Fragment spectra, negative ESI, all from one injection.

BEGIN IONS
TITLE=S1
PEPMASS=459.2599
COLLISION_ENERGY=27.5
59.0138 100 C2H3O2-
71.0138 8 C3H3O2-
73.0295 2
85.0295 4 C4H5O2-
89.0244 2
101.0244 4
113.0245 7 C5H5O3-
161.0457 3
399.2386 9
417.2491 4
END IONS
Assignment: Likely formula C23H40O9 ([M-H]-, ion C23H39O9-).

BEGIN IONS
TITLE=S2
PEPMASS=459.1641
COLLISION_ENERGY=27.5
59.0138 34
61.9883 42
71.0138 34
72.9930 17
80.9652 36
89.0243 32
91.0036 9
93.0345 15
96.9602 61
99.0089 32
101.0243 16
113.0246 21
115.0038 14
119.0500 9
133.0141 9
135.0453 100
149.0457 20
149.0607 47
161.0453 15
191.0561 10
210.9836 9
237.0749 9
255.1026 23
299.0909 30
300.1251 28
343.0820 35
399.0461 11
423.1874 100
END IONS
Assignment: Fragments with one fitting formula: 115.0038 C4H3O4-, 113.0246 C5H5O3-, 101.0243 C4H5O3-, 99.0089 C4H3O3-, 93.0345 C6H5O-, 89.0243 C3H5O3-, 72.9930 C2HO3-, 71.0138 C3H3O2-, 59.0138 C2H3O2-. Often a marker: 113.0246 (hexuronic acid or hexose fragment), 89.0243 (lactate); isomers are possible.

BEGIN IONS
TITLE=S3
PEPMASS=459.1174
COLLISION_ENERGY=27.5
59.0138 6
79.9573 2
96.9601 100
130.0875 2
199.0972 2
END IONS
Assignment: Fragments with one fitting formula: 59.0138 C2H3O2-. Candidate ion formulas, none certain: C21H23N4O4S2- 0.14.

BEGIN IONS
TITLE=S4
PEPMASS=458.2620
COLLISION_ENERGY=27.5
59.0138 4 C2H3O2-
61.9883 7
71.0137 2 C3H3O2-
73.0407 7 C2H5N2O-
78.9591 2
88.0404 42 C3H6NO2-
96.9602 2
126.0435 2
129.1034 8 C6H13N2O-
130.0871 2 C6H12NO2-
137.0245 7 C7H5O3-
138.0278 4
139.0873 2 C7H11N2O-
141.1032 2 C7H13N2O-
157.1348 5 C8H17N2O-
168.1141 5 C8H14N3O-
169.0984 6 C8H13N2O2-
183.1134 2
186.1247 35 C8H16N3O2-
198.1249 4 C9H16N3O2-
201.1244 7 C9H17N2O3-
214.1562 7 C10H20N3O2-
216.1353 5 C9H18N3O3-
243.1458 2
258.1463 3 C11H20N3O4-
428.2505 7
440.2510 2
458.2617 100 C20H36N5O7- precursor
END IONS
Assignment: Ion formula probably C20H36N5O7-.

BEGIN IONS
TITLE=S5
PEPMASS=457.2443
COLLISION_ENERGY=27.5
59.0138 100 C2H3O2-
61.9884 3
71.0138 25 C3H3O2-
73.0295 10 C3H5O2-
83.0138 4
85.0295 8 C4H5O2-
89.0245 12 C3H5O3-
99.0087 8 C4H3O3-
101.0244 15 C4H5O3-
113.0245 12 C5H5O3-
119.0351 3
143.0350 2
148.0530 42 C9H8O2-•
161.0456 13 C6H9O5-
163.0764 33 C10H11O2-
397.2229 2
415.2334 3
END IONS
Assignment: Likely formula C23H38O9 ([M-H]-, ion C23H37O9-).

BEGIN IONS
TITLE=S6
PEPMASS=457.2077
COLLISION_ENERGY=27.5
59.0138 94 C2H3O2-
61.9883 100
69.0346 5 C4H5O-
71.0137 13 C3H3O2-
73.0295 6 C3H5O2-
83.0137 2
85.0295 6 C4H5O2-
87.0085 2
89.0244 5 C3H5O3-
96.9601 4
97.0294 2
99.0087 2
101.0245 8 C4H5O3-
113.0247 4 C5H5O3-
161.0458 4
185.0088 3
269.0812 2
END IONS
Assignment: The ion is C22H33O10-.

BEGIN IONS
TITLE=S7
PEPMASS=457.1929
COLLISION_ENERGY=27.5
59.0138 29 C2H3O2-
61.9883 4
71.0138 38 C3H3O2-
73.0294 13 C3H5O2-
83.0138 5 C4H3O2-
85.0294 14 C4H5O2-
89.0245 17 C3H5O3-
96.9601 13
99.0088 5 C4H3O3-
101.0245 29 C4H5O3-
113.0246 16 C5H5O3-
116.9285 7
119.0504 10 C8H7O-
131.0349 5 C5H7O4-
133.0661 13 C9H9O-
135.0452 21 C8H7O2-
145.0296 9 C9H5O2-
161.0457 14 C6H9O5-
163.0402 8 C9H7O3-
179.0351 18 C9H7O4-
203.0711 3
215.0715 5 C13H11O3-
233.0824 7 C13H13O4-
259.0612 3
265.1290 17
341.0869 9
397.1714 100
398.1744 5
END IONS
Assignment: Likely formula C16H30O11 ([M+CH3COO]-, ion C18H33O13-).

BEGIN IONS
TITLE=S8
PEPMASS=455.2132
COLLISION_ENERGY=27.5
55.0187 3
57.0344 4
59.0138 54 C2H3O2-
61.9884 9
69.0344 2
71.0138 33 C3H3O2-
73.0294 11 C3H5O2-
78.9590 3
83.0141 6 C4H3O2-
85.0294 13 C4H5O2-
87.0088 2
89.0244 17 C3H5O3-
96.9600 4
99.0091 4 C4H3O3-
101.0245 31 C4H5O3-
111.0088 3
113.0246 11 C5H5O3-
125.0241 3
131.0350 10 C5H7O4-
141.0173 3
149.0453 3
152.9957 4
160.9563 2
161.0457 7 C6H9O5-
209.1181 8 C12H17O3-
263.1499 28 C12H23O6-
395.1920 100
396.1952 7
END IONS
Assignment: Likely formula C17H32O10 ([M+CH3COO]-, ion C19H35O12-).

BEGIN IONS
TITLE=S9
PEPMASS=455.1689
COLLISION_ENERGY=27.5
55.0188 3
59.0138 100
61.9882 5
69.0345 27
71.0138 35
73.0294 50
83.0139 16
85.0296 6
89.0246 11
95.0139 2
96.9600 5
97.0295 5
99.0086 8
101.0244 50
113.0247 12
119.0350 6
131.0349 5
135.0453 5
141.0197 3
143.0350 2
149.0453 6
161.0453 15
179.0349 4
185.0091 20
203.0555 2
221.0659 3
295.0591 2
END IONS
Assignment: Fragments with one fitting formula: 113.0247 C5H5O3-, 101.0244 C4H5O3-, 99.0086 C4H3O3-, 97.0295 C5H5O2-, 89.0246 C3H5O3-, 85.0296 C4H5O2-, 83.0139 C4H3O2-, 73.0294 C3H5O2-, 71.0138 C3H3O2-, 69.0345 C4H5O-, 59.0138 C2H3O2-.

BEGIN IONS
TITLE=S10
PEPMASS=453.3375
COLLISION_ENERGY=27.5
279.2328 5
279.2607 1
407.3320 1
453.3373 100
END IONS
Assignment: The ion is C30H45O3-.

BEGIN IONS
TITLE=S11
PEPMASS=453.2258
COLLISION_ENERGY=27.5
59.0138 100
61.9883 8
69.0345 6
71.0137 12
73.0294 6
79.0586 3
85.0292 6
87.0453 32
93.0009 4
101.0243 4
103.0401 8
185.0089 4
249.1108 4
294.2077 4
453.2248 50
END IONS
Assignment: Fragments with one fitting formula: 103.0401 C4H7O3-, 87.0453 C4H7O2-, 73.0294 C3H5O2-, 71.0137 C3H3O2-, 69.0345 C4H5O-, 59.0138 C2H3O2-.

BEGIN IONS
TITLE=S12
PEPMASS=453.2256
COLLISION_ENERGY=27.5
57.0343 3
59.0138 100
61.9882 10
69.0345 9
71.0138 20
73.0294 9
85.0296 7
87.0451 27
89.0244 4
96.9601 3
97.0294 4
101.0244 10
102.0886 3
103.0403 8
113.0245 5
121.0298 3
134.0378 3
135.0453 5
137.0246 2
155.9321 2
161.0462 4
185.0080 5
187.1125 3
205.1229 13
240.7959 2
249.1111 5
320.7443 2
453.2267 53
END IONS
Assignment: Fragments with one fitting formula: 103.0403 C4H7O3-, 101.0244 C4H5O3-, 87.0451 C4H7O2-, 85.0296 C4H5O2-, 73.0294 C3H5O2-, 71.0138 C3H3O2-, 69.0345 C4H5O-, 59.0138 C2H3O2-.

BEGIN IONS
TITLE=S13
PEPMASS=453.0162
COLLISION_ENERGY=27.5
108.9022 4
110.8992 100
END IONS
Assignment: Reads as inorganic or metal-containing ion.

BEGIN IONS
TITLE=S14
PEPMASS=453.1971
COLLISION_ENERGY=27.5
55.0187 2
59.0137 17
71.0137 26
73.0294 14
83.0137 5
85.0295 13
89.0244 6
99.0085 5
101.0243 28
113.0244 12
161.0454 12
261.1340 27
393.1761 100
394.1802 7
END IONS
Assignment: Likely formula C17H30O10 ([M+CH3COO]-, ion C19H33O12-).

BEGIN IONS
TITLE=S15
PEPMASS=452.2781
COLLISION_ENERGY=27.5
78.9590 100 O3P-
96.9696 8 H2O4P-
152.9958 17 C3H6O5P-
171.0063 22 C3H8O6P-
378.2408 2
452.2779 63 C21H43NO7P- precursor
END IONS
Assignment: Likely GPNAE 16:0, CCCCCCCCCCCCCCCC(=O)NCCOP(=O)(O)OCC(O)CO or a close isomer (C21H44NO7P, [M-H]-). Class: Glycerophospholipids.
Candidates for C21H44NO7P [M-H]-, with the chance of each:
- 0.79 GPNAE 16:0, CCCCCCCCCCCCCCCC(=O)NCCOP(=O)(O)OCC(O)CO
- 0.09 CCCCCCCCCCCCCCCC(=O)C(CN)OP(=O)(O)OCC(O)CO
- 0.12 other

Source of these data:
Source given for the study: Boehmeria nivea
Acquired on: Q Exactive
Dataset: Reference metabolome of Boehmeria nivea, several tissues, redundant spectra removed
